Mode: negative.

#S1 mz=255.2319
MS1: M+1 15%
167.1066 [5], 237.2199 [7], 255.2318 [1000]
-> Tentative composition C16H31O2-. Observed at 225 s. Collision energy 35.

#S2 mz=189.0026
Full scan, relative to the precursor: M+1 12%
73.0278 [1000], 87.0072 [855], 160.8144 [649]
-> Tentative composition C6H5O7-. Some main peaks are unassigned, so the spectrum may be mixed. Observed at 225 s. Collision energy 35.

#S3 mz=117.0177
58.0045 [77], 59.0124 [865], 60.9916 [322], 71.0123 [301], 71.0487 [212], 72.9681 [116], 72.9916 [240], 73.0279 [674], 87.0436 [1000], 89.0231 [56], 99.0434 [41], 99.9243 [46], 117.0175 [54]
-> Mass differences fit CO2 to 73.0279, CH2O2 to 71.0123. The spectrum may be mixed. Observed at 229 s. Collision energy 35.

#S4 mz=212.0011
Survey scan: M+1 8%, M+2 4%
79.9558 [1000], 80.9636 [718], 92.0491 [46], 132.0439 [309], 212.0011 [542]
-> Ion formula C8H6NO4S-; adduct and structure open. This scan alone may not settle the call. Some main peaks are unassigned, so the spectrum may be mixed. Observed at 229 s. Collision energy 35.

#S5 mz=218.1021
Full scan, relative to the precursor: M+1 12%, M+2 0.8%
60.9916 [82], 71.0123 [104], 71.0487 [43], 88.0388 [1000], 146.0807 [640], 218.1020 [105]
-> Best structure, with high confidence: pantothenic acid, CC(C)(CO)C(O)C(=O)NCCC(=O)O (C9H17NO5, [M-H]-). Observed at 232 s. Collision energy 35.

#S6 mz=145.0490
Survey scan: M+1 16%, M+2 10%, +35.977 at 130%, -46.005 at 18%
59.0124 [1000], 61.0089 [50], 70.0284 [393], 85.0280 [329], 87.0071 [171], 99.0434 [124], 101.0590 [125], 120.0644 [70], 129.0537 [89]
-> Mass differences fit CO2 to 101.0590, CH2O2 to 99.0434, C2H4O2 to 85.0280. Observed at 232 s. Collision energy 35.

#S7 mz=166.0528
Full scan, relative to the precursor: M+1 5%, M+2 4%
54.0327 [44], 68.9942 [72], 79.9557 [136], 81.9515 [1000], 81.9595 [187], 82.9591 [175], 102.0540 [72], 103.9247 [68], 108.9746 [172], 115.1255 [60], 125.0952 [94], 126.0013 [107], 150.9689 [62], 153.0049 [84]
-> Likely inorganic or metal-containing ion. (p = 0.80). Observed at 232 s. Collision energy 35.

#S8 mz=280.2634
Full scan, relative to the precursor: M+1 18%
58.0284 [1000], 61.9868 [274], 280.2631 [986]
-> Tentative composition C18H34NO-. Observed at 241 s. Collision energy 35.

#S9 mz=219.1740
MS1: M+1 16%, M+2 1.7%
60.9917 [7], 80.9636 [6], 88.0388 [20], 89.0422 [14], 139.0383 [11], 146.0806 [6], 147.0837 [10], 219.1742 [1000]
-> Tentative composition C15H23O-. This scan alone may not settle the call. Observed at 242 s. Collision energy 35.

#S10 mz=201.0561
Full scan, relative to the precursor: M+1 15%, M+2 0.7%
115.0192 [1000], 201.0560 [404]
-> Tentative composition C12H9O3-. (p = 0.89). Observed at 245 s. Collision energy 35.

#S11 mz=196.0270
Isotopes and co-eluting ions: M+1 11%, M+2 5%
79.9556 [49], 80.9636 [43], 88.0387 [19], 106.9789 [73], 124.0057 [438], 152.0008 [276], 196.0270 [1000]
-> Likely formula C5H11NO5S ([M-H]-, ion C5H10NO5S-). Observed at 245 s. Collision energy 35.

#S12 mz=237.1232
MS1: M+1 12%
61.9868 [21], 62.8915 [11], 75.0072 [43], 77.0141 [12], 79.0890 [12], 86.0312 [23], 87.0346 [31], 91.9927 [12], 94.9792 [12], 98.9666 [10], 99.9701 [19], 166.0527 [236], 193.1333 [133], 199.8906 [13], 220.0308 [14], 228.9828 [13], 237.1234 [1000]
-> Tentative composition C12H17N2O3-. This scan alone may not settle the call. Observed at 245 s. Collision energy 35.

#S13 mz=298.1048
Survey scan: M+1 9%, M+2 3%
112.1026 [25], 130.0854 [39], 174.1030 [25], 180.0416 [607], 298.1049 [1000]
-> Formula candidates: C12H16N3O6-, score 0.10. Observed at 248 s. Collision energy 35.

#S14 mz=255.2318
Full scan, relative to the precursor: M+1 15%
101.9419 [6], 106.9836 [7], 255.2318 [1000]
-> Tentative composition C16H31O2-. This scan alone may not settle the call. Observed at 251 s. Collision energy 35.

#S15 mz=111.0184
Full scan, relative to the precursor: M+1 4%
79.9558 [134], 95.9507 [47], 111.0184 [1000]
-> Likely inorganic or metal-containing ion. This scan alone may not settle the call. (p = 0.78). Observed at 251 s. Collision energy 35.

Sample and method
Organism or sample type: Mus musculus
Instrument: Thermo Q Exactive Orbitrap
Preparation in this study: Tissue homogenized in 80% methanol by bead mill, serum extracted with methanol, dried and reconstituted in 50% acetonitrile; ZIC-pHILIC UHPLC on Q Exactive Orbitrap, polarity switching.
Material: maternal serum
Genotype: wild type dam
Health: normal pregnancy (euglycemic)
Time: embryonic day 10
Treatment: 13C-glucose infusion of dam for 3 hours
Project: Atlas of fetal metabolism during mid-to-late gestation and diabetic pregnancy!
